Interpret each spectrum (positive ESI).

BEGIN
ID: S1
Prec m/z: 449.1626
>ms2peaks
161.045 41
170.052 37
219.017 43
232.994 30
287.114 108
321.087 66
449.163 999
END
Ion formula probably C17H30NaO12+. A better scan would help confirm this. Observed at 0.8 min.

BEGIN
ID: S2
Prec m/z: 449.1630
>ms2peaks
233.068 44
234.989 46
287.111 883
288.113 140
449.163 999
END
Ion formula probably C17H30NaO12+. Estimated probability 0.76. Observed at 0.8 min.
Annotated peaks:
- 287.111: C11H20NaO7+
- 449.163: precursor
Possible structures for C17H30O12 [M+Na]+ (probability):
- CCC(C)C(=O)OC1C(OC2OC(CO)C(O)C(O)C2O)OC(CO)C(O)C1O, p=0.07
- CCC(C)C(=O)OCC1OC(OC2OC(CO)C(O)C(O)C2O)C(O)C(O)C1O, p=0.04
- CCC(C)C(=O)OC1C(O)C(CO)OC(OC2OC(CO)C(O)C(O)C2O)C1O, p=0.04
- not listed, p=0.85

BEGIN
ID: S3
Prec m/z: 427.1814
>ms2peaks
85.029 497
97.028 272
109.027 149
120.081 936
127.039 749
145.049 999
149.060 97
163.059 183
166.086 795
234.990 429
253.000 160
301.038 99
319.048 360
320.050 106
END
Small ions: 145.049 C6H9O4+, 127.039 C6H7O3+, 120.081 C8H10N+, 97.028 C5H5O2+, 85.029 C4H5O2+. Formula: undetermined. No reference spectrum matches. Observed at 0.7 min.

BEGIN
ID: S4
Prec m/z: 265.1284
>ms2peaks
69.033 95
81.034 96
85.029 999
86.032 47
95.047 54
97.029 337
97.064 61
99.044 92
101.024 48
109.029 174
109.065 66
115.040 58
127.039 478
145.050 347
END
C11H21O7+; most likely C11H20O7 as [M+H]+. No structure assigned. Estimated probability 0.90. Observed at 0.6 min.
Annotated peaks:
- 69.033: C4H5O+
- 81.034: C5H5O+
- 85.029: C4H5O2+
- 97.029: C5H5O2+
- 97.064: C6H9O+
- 99.044: C5H7O2+
- 101.024: C4H5O3+
- 109.029: C6H5O2+
- 109.065: C7H9O+
- 115.040: C5H7O3+
- 127.039: C6H7O3+
- 145.050: C6H9O4+

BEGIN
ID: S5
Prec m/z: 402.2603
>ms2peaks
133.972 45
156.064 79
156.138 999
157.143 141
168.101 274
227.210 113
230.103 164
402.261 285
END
Small ions: 156.138 C9H18NO+. Candidate ion formulas, none certain: C19H36N3O6+, score 0.14. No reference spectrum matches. Observed at 1.6 min.

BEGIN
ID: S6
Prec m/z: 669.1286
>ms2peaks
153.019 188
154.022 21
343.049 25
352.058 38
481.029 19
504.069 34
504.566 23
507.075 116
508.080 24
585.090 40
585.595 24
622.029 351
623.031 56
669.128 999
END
C26H30NaO19+; most likely C26H30O19 as [M+Na]+. No structure assigned. Observed at 1.8 min.

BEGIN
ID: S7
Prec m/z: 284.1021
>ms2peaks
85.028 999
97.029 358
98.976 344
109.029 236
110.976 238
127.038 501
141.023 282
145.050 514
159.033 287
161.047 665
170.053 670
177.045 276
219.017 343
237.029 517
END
Small ions: 97.029 C5H5O2+, 85.028 C4H5O2+. Formula: undetermined. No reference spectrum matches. Observed at 0.7 min.

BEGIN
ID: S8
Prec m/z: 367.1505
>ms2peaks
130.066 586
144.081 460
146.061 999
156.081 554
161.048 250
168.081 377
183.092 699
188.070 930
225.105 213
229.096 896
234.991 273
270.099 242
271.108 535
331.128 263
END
[M+H]+ of C17H22N2O7; a weak lead is 1-beta-D-Glucopyranosyl-L-tryptophan, NC(Cc1cn(C2OC(CO)C(O)C(O)C2O)c2ccccc12)C(=O)O or something close to it. Estimated probability 0.50. Observed at 0.8 min.
Annotated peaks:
- 130.066: C9H8N+
- 144.081: C10H10N+
- 146.061: C9H8NO+
- 156.081: C11H10N+
- 161.048: C9H7NO2+•
- 168.081: C12H10N+
- 183.092: C12H11N2+
- 188.070: C11H10NO2+
- 229.096: C13H13N2O2+
- 270.099: C15H14N2O3+•
- 271.108: C15H15N2O3+ loss of C2H8O4
- 331.128: C17H19N2O5+ loss of 2 H2O
Possible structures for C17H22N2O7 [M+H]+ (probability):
- 1-beta-D-Glucopyranosyl-L-tryptophan, NC(Cc1cn(C2OC(CO)C(O)C(O)C2O)c2ccccc12)C(=O)O, p=0.18
- O=CC(NC(Cc1c[nH]c2ccccc12)C(=O)O)C(O)C(O)C(O)CO (in silico), p=0.04
- not listed, p=0.78

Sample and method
Source given for the study: food metagenome
Acquired on: maXis
Sample metadata: method: dilution 1x; material: marigold
Dataset: GFOP - subsets - Qemistree
